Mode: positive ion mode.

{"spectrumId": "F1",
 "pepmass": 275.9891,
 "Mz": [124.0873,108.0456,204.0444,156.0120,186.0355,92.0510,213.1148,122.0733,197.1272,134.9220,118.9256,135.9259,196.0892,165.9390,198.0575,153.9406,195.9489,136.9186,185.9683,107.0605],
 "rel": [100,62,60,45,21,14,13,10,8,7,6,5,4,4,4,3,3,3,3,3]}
Ion formula probably C9H7N3NaO2S2+. This ion alone may not settle the call. Some main peaks are unassigned, so the spectrum may be mixed. Observed at 2.4 min.

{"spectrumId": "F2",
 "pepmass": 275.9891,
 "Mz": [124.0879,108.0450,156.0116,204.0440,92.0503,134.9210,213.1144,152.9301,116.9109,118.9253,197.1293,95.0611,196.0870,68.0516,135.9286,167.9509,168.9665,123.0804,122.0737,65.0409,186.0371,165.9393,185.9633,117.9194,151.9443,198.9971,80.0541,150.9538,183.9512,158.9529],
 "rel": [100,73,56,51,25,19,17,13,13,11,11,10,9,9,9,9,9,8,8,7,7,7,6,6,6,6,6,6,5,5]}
No confident match or formula. Observed at 2.4 min.

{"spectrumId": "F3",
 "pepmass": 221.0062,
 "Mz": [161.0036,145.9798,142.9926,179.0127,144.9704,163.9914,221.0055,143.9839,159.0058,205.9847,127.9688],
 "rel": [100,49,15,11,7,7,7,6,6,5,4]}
Ranked ion formulas (unconfirmed): C6H9N2O3S2+, score 0.18. Observed at 0.2 min.

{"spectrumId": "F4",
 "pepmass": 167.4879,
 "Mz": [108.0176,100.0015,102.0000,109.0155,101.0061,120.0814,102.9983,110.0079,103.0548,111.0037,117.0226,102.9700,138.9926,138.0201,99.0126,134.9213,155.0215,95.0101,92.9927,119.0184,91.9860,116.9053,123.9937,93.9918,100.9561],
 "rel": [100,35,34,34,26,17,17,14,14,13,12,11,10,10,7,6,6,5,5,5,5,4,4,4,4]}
No confident match or formula. Observed at 0.5 min.

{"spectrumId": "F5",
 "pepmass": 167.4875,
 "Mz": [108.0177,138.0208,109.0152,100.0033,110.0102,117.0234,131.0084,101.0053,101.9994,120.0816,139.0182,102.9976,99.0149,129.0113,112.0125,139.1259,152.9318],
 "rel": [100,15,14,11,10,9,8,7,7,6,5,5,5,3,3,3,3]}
Not annotated. Observed at 0.6 min.

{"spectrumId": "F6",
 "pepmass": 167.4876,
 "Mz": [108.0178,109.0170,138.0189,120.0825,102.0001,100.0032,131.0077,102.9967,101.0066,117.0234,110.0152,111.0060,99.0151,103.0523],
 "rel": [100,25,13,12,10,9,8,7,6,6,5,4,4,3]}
No confident match or formula. Observed at 1.7 min.

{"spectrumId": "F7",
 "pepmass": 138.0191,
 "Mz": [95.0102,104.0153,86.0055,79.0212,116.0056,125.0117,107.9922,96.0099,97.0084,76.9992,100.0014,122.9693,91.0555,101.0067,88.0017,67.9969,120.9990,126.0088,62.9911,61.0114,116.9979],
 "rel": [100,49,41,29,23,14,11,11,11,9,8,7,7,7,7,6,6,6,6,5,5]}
Neutral losses: C2H2O to 96.0099. Observed at 2.7 min.

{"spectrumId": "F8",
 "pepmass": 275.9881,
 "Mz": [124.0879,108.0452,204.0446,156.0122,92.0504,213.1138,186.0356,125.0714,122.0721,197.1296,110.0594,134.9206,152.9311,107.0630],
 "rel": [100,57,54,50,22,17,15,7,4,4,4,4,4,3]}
Ion formula probably C9H7N3NaO2S2+. This ion alone may not settle the call. Some main peaks are unassigned, so the spectrum may be mixed. Observed at 2.5 min.

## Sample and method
MS platform: impact HD
Run type: standard
Study: Mixture of 33 substrates commonly found in diet - Stability test
